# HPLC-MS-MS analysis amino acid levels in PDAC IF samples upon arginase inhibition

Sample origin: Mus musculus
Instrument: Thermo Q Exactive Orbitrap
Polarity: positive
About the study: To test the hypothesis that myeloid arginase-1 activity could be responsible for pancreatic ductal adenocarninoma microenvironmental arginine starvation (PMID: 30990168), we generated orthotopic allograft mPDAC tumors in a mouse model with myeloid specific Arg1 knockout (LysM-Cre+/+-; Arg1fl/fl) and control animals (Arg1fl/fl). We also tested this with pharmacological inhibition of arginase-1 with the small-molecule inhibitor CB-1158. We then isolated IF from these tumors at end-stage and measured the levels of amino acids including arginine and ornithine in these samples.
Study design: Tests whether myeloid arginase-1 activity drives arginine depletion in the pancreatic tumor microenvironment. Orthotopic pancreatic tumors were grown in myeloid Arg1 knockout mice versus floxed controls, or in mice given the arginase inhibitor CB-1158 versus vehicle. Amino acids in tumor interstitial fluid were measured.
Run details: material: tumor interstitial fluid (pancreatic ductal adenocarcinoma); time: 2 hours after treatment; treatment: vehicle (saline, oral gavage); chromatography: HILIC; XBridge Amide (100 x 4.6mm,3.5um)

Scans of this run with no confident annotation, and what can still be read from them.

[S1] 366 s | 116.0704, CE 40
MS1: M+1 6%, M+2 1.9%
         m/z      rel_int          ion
     70.0652          999 C4H8N+ loss of CH2O2
    116.0706          284 C5H10NO2+ precursor
Interpretation: Tentatively Proline, O=C(O)C1CCCN1 (C5H9NO2, [M+H]+). Class: Carboxylic acids and derivatives. (p = 0.59).
Ranked candidates for C5H9NO2 [M+H]+: Proline, O=C(O)C1CCCN1 0.59; other 0.41

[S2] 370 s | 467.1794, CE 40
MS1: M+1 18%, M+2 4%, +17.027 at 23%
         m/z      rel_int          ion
     55.0546           93      C4H7+
     57.0702          320      C4H9+
     58.0735           96
     73.0649          111     C4H9O+
     83.0855           42     C6H11+
     89.0597          999    C4H9O2+
     90.0630          356
     98.9840          121     H4O4P+
    101.0961          119    C6H13O+
    102.0993           70
    124.9998          176   C2H6O4P+
    145.1222           46   C8H17O2+
    178.9508           54
Interpretation: C16H37O11P2+; most likely C16H36O11P2 as [M+H]+. No structure assigned. (p = 0.82).
Ranked candidates for C16H36O11P2 [M+H]+: CCCCOCCOCCOP(=O)(O)OP(=O)(O)OCCOCCOCCCC (in silico) 0.20; other 0.80

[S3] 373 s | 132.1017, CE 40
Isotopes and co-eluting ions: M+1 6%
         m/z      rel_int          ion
     69.0698           69 C5H9+ loss of CH5NO2
     86.0964          999 C5H12N+ loss of CH2O2
Interpretation: C6H14NO2+; most likely C6H13NO2 as [M+H]+. No structure assigned. Class: Carboxylic acids and derivatives. (p = 0.83).
Ranked candidates for C6H13NO2 [M+H]+: Leucine, CC(C)CC(N)C(=O)O 0.34; Norleucine, CCCCC(N)C(=O)O 0.12; other 0.54

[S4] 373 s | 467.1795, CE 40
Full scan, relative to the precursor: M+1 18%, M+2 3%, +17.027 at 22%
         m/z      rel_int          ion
     55.0545           96      C4H7+
     57.0702          340      C4H9+
     58.0735           71
     73.0648           98     C4H9O+
     83.0855           40     C6H11+
     89.0597          999    C4H9O2+
     90.0630          202
     91.0636          139
     98.9843           87     H4O4P+
    101.0961          137    C6H13O+
    124.9999          164   C2H6O4P+
    127.0045           50
    145.1219           54   C8H17O2+
    178.9505           43
Interpretation: C16H37O11P2+; most likely C16H36O11P2 as [M+H]+. No structure assigned. Class: Organic phosphoric acids and derivatives. (p = 0.82).
Ranked candidates for C16H36O11P2 [M+H]+: CCCCOCCOCCOP(=O)(O)OP(=O)(O)OCCOCCOCCCC (in silico) 0.20; other 0.80

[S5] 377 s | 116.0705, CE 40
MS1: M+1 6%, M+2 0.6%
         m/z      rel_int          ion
     70.0652          999 C4H8N+ loss of CH2O2
    116.0705          285 C5H10NO2+ precursor
Interpretation: Tentatively Proline, O=C(O)C1CCCN1 (C5H9NO2, [M+H]+). Class: Carboxylic acids and derivatives. (p = 0.59).
Ranked candidates for C5H9NO2 [M+H]+: Proline, O=C(O)C1CCCN1 0.59; other 0.41

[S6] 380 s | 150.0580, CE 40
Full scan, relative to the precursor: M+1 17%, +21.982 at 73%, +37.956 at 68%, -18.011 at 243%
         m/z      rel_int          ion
     55.9128          165
     56.0497          552 C3H6N+ loss of C2H6O2S
     61.0109          284 C2H5S+ loss of C3H7NO2
     86.0600          999 C4H8NO+ loss of CH4OS
     91.0542          606
     98.0235          472
    104.0529          461 C4H10NS+ loss of CH2O2
    120.9152          204
    132.1017          397
    133.0322          329 C5H9O2S+ loss of NH3
    150.0551          287
Interpretation: Likely Methionine, CSCCC(N)C(=O)O (C5H11NO2S, [M+H]+). (p = 0.73).
Ranked candidates for C5H11NO2S [M+H]+: Methionine, CSCCC(N)C(=O)O 0.73; other 0.27

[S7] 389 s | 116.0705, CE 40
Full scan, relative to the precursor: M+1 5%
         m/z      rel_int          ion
     70.0652          999 C4H8N+ loss of CH2O2
    116.0706          299 C5H10NO2+ precursor
Interpretation: Tentatively Proline, O=C(O)C1CCCN1 (C5H9NO2, [M+H]+). Class: Carboxylic acids and derivatives. (p = 0.59).
Ranked candidates for C5H9NO2 [M+H]+: Proline, O=C(O)C1CCCN1 0.59; other 0.41

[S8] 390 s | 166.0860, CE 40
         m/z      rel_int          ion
    103.0542           43 C8H7+ loss of CH5NO2
    107.0491           81 C7H7O+ loss of C2H5NO
    119.0191           73
    120.0196          189   C7H4O2+•
    120.0807          999 C8H10N+ loss of CH2O2
    124.0873          101
    138.0307           97
    142.0354           42
    143.0361          191
    166.0862           77 C9H12NO2+ precursor
Interpretation: C9H12NO2+; most likely C9H11NO2 as [M+H]+. No structure assigned. (p = 0.87) The spectrum may be mixed.
Ranked candidates: Cinnamic acid, O=C(O)C=Cc1ccccc1 as [M+NH4]+ 0.17; Phenylalanine, NC(Cc1ccccc1)C(=O)O as [M+H]+ 0.09; other 0.74

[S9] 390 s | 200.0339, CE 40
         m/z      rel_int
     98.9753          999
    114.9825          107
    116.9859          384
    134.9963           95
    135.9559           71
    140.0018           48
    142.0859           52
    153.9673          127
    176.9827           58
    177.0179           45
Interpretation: Reads as inorganic or metal-containing ion. (p = 0.80) The spectrum may be mixed.

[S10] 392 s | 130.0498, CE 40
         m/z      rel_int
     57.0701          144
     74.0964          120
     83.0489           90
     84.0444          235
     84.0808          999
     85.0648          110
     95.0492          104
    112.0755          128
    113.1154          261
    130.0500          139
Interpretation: Best ion formula, uncertain: C5H8NO3+. Much of the strong signal is not assigned to this ion. The spectrum may be mixed.

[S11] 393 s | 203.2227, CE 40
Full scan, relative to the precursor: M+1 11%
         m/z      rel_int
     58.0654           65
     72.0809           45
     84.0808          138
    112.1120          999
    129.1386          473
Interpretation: The ion is C10H27N4+. Much of the strong signal is not assigned to this ion.

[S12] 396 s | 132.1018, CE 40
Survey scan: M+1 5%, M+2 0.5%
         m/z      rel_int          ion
     69.0699           76 C5H9+ loss of CH5NO2
     86.0964          999 C5H12N+ loss of CH2O2
Interpretation: Tentatively Isoleucine, CCC(C)C(N)C(=O)O or a related isomer (C6H13NO2, [M+H]+). Class: Carboxylic acids and derivatives. (p = 0.53).
Ranked candidates for C6H13NO2 [M+H]+: Isoleucine, CCC(C)C(N)C(=O)O 0.32; Leucine, CC(C)CC(N)C(=O)O 0.09; Norleucine, CCCCC(N)C(=O)O 0.03; other 0.56

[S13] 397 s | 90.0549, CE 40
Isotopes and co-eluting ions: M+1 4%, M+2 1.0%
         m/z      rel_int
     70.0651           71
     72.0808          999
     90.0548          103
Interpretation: Best ion formula, uncertain: C3H8NO2+. Much of the strong signal is not assigned to this ion.

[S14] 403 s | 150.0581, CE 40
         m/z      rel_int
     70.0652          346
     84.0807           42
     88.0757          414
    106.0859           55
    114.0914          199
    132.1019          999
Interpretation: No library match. No formula scored well. By mass alone: 88.0757 C4H10NO+, 70.0652 C4H8N+. The spectrum may be mixed.

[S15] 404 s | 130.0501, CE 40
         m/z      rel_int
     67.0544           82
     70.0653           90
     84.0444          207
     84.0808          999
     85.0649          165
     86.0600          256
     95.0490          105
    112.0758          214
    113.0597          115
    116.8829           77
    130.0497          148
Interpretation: Best ion formula, uncertain: C5H8NO3+. The spectrum may be mixed.

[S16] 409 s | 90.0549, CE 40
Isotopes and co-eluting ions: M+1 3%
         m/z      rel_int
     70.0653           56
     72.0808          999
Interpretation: The ion is C3H8NO2+. Much of the strong signal is not assigned to this ion.

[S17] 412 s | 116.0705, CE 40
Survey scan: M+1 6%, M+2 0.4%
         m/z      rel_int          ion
     70.0652          999 C4H8N+ pyrrolinium (proline/pyrrolidine immonium)
    116.0706          263 C5H10NO2+ precursor
Interpretation: Likely Proline, O=C(O)C1CCCN1 (C5H9NO2, [M+H]+). Class: Carboxylic acids and derivatives. (p = 0.72).
Ranked candidates for C5H9NO2 [M+H]+: Proline, O=C(O)C1CCCN1 0.72; other 0.28

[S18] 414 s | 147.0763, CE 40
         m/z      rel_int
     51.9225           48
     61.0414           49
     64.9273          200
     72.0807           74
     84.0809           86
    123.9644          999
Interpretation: The ion is C5H11N2O3+. Much of the strong signal is not assigned to this ion. The spectrum may be mixed.

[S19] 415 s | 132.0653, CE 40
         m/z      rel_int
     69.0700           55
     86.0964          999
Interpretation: The ion is C5H10NO3+. Much of the strong signal is not assigned to this ion. The spectrum may be mixed.

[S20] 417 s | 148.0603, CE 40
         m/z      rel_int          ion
     62.9117          146
     72.0807          145
     84.0444          999 C4H6NO+ loss of CH2O2 + H2O
     84.0807          131
     88.0754          138
    102.0551          191 C4H8NO2+ loss of CH2O2
    130.0862          347
Interpretation: [M+H]+ of C5H9NO4; probably glutamic acid, NC(CCC(=O)O)C(=O)O or a near isomer. (p = 0.73) The spectrum may be mixed.
Ranked candidates for C5H9NO4 [M+H]+: glutamic acid, NC(CCC(=O)O)C(=O)O 0.42; other 0.58

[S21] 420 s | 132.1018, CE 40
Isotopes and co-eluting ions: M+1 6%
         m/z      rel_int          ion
     69.0700           61 C5H9+ loss of CH5NO2
     86.0964          999 C5H12N+ loss of CH2O2
    132.1023           45 C6H14NO2+ precursor
Interpretation: Tentatively Isoleucine, CCC(C)C(N)C(=O)O or a related isomer (C6H13NO2, [M+H]+). (p = 0.53).
Ranked candidates for C6H13NO2 [M+H]+: Isoleucine, CCC(C)C(N)C(=O)O 0.32; Leucine, CC(C)CC(N)C(=O)O 0.09; Norleucine, CCCCC(N)C(=O)O 0.03; other 0.56

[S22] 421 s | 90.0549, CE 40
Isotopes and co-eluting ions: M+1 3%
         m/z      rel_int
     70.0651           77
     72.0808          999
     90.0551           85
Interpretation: The ion is C3H8NO2+. Much of the strong signal is not assigned to this ion.

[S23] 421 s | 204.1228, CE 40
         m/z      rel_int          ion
     51.9298          310
     60.0445          302    C2H6NO+
     84.0439          482    C4H6NO+
     90.0548          364   C3H8NO2+
     96.0443          320    C5H6NO+
     98.0602          410    C5H8NO+
    123.0802          694 C8H11O+ loss of CH7NO3
    126.0551          999 C6H8NO2+ loss of C3H10O2
    138.0549          752 C7H8NO2+ loss of C2H10O2
    144.0654          819 C6H10NO3+ loss of C3H8O
    176.2120          273
    178.9052          309
Interpretation: Best ion formula, uncertain: C9H18NO4+. (p = 0.87) The spectrum may be mixed.

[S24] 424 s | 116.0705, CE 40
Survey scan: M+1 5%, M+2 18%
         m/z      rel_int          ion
     70.0652          999 C4H8N+ loss of CH2O2
    116.0705          274 C5H10NO2+ precursor
Interpretation: Tentatively Proline, O=C(O)C1CCCN1 (C5H9NO2, [M+H]+). (p = 0.59).
Ranked candidates for C5H9NO2 [M+H]+: Proline, O=C(O)C1CCCN1 0.59; other 0.41

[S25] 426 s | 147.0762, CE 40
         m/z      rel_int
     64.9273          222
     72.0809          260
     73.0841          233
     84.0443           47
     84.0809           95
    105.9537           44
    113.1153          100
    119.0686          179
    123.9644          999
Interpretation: The ion is C5H11N2O3+. Much of the strong signal is not assigned to this ion. The spectrum may be mixed.

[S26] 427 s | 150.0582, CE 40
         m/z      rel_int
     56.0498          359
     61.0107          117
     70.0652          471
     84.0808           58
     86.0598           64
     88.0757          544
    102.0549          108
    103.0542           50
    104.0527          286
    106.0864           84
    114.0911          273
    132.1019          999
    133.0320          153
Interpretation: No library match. No formula scored well. By mass alone: 102.0549 C4H8NO2+, 88.0757 C4H10NO+, 86.0598 C4H8NO+, 84.0808 C5H10N+, 70.0652 C4H8N+, 56.0498 C3H6N+. The spectrum may be mixed.

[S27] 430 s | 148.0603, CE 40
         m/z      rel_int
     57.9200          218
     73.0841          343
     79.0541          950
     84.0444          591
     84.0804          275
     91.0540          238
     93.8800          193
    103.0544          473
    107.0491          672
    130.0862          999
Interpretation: The ion is C5H10NO4+. A better scan would help confirm this. Much of the strong signal is not assigned to this ion. The spectrum may be mixed.

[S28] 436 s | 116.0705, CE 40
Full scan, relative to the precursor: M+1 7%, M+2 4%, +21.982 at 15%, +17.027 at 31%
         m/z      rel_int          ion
     70.0652          999 C4H8N+ loss of CH2O2
    116.0706          298 C5H10NO2+ precursor
Interpretation: Tentatively Proline, O=C(O)C1CCCN1 (C5H9NO2, [M+H]+). Class: Carboxylic acids and derivatives. (p = 0.59).
Ranked candidates for C5H9NO2 [M+H]+: Proline, O=C(O)C1CCCN1 0.59; other 0.41

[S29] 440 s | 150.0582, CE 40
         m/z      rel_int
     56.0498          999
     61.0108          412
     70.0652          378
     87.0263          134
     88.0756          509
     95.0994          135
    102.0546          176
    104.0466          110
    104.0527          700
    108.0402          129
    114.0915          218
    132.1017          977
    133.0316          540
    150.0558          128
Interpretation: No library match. No formula scored well. Precursor loses NH3 to 133.0316, CH2O2 to 104.0527. By mass alone: 102.0546 C4H8NO2+, 88.0756 C4H10NO+, 70.0652 C4H8N+, 56.0498 C3H6N+. The spectrum may be mixed.
